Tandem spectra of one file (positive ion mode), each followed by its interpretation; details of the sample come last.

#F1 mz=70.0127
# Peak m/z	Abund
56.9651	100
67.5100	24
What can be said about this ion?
Reads as inorganic or metal-containing ion. A better scan would help confirm this. (p = 0.78). Eluted at 27 s.

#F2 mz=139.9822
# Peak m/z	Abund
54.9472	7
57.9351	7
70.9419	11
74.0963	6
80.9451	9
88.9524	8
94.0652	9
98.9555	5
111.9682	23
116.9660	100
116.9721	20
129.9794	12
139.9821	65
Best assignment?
Reads as inorganic or metal-containing ion. (p = 0.80). Eluted at 28 s.

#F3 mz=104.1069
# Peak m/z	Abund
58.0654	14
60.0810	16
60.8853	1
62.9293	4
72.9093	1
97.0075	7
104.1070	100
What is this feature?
Losses from the precursor: C2H6O to 58.0654. Assigned ions: 60.0810 C3H10N+, 58.0654 C3H8N+. [M]+ of C5H14NO; a weak lead is Choline, C[N+](C)(C)CCO or something close to it. Class: Organonitrogen compounds. (p = 0.68). Eluted at 28 s.
Ranked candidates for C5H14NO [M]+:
  0.46 Choline, C[N+](C)(C)CCO
  0.54 other

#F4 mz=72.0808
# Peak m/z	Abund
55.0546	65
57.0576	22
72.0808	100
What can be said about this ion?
Losses from the precursor: NH3 to 55.0546. C4H10N+; most likely C4H9N as [M+H]+. No structure assigned. (p = 0.92). Eluted at 26 s.
Ranked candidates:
  0.25 Pyrrolidine, C1CCNC1 as [M+H]+
  0.05 1-amino-2-methylpropan-2-ol, CC(C)(O)CN as [M+H-H2O]+
  0.70 other

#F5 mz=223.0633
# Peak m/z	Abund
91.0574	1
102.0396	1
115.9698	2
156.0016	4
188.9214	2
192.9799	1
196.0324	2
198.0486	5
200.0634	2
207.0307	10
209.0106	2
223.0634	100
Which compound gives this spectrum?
Reads as siloxane background ion. (p = 0.95). Eluted at 29 s.

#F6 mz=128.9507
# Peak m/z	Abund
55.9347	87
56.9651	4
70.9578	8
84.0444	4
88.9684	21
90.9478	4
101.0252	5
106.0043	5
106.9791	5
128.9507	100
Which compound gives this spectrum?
Reads as inorganic or metal-containing ion. (p = 0.80). Eluted at 27 s.

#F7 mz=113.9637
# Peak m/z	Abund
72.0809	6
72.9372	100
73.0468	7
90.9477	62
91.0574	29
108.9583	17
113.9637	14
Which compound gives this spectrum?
Reads as iron adduct ion (FeC2H4NO+). (p = 0.97). Eluted at 25 s.

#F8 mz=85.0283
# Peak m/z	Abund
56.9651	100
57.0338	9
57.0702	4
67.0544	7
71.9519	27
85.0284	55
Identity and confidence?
C4H5O2+; most likely C4H4O2 as [M+H]+. No structure assigned. Some main peaks are unassigned, so the spectrum may be mixed. Eluted at 28 s.

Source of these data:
Organism: Homo sapiens
Run details: material: plasma; method: LC-MS/MS positive, data-dependent MS2 setting IE0
Dataset: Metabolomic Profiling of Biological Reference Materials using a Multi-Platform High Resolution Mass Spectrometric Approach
